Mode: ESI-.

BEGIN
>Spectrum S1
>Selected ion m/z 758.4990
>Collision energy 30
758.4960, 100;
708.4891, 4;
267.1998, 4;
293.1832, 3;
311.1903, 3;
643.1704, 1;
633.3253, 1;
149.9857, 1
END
Ranked ion formulas (unconfirmed): C40H73NO10P- 0.33. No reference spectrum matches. Retention time: 155 s.

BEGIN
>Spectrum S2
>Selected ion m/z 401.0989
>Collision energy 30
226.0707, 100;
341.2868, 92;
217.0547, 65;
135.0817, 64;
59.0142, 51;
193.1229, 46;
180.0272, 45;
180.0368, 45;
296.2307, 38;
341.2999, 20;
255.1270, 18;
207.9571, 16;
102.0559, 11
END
Fragments with one fitting formula: 102.0559 C4H8NO2-, 59.0142 C2H3O2-. No formula scored well. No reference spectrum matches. Retention time: 160 s.

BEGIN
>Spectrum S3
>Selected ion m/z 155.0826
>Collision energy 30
59.0142, 100 C2H3O2-;
76.9706, 4
END
Composition C7H11N2O2-; not identified further. (p = 0.97). Retention time: 145 s.

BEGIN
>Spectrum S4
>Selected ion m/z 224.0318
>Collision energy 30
71.0133, 100 C3H3O2-;
113.0251, 78 C5H5O3-;
161.0463, 66 C6H9O5-;
59.0139, 56 C2H3O2-;
97.0273, 52;
115.0396, 30 C5H7O3-;
44.9992, 28 CHO2-;
69.0333, 23 C4H5O-;
57.9753, 16;
125.0262, 16;
83.0195, 13;
81.0356, 13 C5H5O-;
143.0305, 8
END
Tentative composition C7H11ClNO5-. (p = 0.71). Retention time: 147 s.
Candidates for C7H11NO5 [M+Cl]-, with the chance of each: N#CC1(O)CC(O)C(O)C(O)C1O (in silico) 16%; other 84%

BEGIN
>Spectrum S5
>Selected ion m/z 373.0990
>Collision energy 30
166.0129, 100 C7H4NO4-;
212.0657, 27;
319.0804, 22;
150.9894, 18;
59.0120, 15;
103.0535, 13;
65.9949, 10;
346.0926, 9;
251.1205, 8
END
Tentative composition C16H22ClN2O4S-. Another ion of the same compound would help confirm this. (p = 0.63). Retention time: 150 s.

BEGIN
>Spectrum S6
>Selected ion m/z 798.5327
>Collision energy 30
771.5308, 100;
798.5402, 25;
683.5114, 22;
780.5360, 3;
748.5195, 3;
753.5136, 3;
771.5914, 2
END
Tentative composition C43H77NO10P-. Another ion of the same compound would help confirm this. Much of the strong signal is not assigned to this ion. Retention time: 151 s.

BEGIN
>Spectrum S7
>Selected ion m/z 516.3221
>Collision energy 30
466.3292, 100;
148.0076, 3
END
Ranked ion formulas (unconfirmed): C23H52NO7P2- 0.56. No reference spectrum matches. Retention time: 160 s.

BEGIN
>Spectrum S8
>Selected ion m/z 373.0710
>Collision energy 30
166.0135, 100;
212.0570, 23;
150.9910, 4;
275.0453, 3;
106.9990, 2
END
Ranked ion formulas (unconfirmed): C14H17N2O8S- 0.68. Top candidate: [M-H]- of C14H18N2O8S. Assuming C14H17N2O8S-: fragments: 212.0570 C9H10NO5-, 166.0135 C7H4NO4-. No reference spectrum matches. Retention time: 162 s.

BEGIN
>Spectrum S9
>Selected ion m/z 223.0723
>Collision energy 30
149.0368, 100 C7H5N2O2-;
66.0003, 47;
128.8931, 35;
41.9986, 33 CNO-;
59.0131, 31 C2H3O2-;
154.9183, 25;
182.9128, 18;
54.0356, 15 C3H4N-;
40.0190, 13 C2H2N-
END
Tentative composition C10H11N2O4-. (p = 0.51). Retention time: 162 s.

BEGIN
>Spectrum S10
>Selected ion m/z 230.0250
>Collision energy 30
96.9610, 100 HO4S-;
180.0327, 93 C5H10NO4S-;
79.9535, 6
END
Tentative composition C6H13ClNO4S-. Another ion of the same compound would help confirm this. (p = 0.60). Retention time: 147 s.

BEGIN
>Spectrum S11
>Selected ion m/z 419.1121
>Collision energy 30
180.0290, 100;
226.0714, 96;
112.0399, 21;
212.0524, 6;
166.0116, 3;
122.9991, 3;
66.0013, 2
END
Ranked ion formulas (unconfirmed): C16H23N2O9S- 0.23. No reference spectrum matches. Retention time: 155 s.

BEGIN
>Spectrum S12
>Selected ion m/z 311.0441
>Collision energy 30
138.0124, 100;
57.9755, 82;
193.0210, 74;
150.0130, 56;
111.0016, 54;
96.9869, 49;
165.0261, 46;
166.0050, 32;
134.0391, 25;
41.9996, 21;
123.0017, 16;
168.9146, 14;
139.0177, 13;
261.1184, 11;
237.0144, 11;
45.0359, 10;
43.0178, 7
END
Fragments with one fitting formula: 45.0359 C2H5O-, 43.0178 C2H3O-. Ranked ion formulas (unconfirmed): C11H11N4O5S- 0.21. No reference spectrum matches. Retention time: 154 s.

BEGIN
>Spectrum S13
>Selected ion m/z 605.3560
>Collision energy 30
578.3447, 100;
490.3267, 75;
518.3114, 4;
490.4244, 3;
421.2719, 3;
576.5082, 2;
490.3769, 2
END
Mass differences fit HCN to 578.3447. Ranked ion formulas (unconfirmed): C29H54N2O9P- 0.76; C31H49N4O8- 0.09. Top candidate: [M-H]- of C29H55N2O9P. Assuming C29H54N2O9P-: main product ions: 578.3447 C28H53NO9P-, 490.3267 C25H49NO6P-. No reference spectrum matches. Retention time: 155 s.

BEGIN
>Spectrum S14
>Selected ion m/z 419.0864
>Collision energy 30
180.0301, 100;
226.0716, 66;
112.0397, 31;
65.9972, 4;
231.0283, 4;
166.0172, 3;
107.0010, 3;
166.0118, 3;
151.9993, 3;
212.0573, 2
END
No formula scored well. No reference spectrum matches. The spectrum may be mixed. Retention time: 154 s.

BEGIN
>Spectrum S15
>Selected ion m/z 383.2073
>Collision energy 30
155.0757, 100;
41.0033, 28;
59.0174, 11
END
Tentative composition C20H31O7-. Another ion of the same compound would help confirm this. Much of the strong signal is not assigned to this ion. Retention time: 150 s.

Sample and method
Acquired on: ABI Sciex 6600 TripleTOF
Method: HILIC, negative mode
Run type: pooled QC
This injection: sample source: holobiont; material: Holobiont; chromatography: HILIC; ACQUITY UPLC BEH Amide (100 x 2.1mm,1.7um)
Study: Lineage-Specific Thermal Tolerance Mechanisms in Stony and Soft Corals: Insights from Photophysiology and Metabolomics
